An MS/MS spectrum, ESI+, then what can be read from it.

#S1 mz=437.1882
abundant (over 30%):
57.0716 68.0538 71.0840 [C5H11+] 81.0695 [C6H9+] 89.0592 133.0696 163.0384 [C9H7O3+] 188.0816 210.0484
less abundant (5 to 30%):
59.0469 74.0639 212.0773 234.0762 390.2968
Identity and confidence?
Tentative composition C24H30NaO6+. This ion alone may not settle the call. Estimated probability 0.62. tR 138 s.

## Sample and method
Organism or sample type: Antarctic bacteria
Acquired on: Agilent QTOF
Preparation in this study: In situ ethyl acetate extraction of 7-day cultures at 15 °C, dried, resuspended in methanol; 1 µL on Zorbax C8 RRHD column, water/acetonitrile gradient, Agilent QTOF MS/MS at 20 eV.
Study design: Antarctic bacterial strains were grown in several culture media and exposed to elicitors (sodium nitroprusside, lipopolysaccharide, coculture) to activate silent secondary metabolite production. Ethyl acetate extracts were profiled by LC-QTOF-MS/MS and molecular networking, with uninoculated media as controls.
Sample metadata: treatment: untreated control; medium: M1
Project: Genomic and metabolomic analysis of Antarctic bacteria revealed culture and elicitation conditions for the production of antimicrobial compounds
Keywords: Metabolome, Antarctic, Bacteria
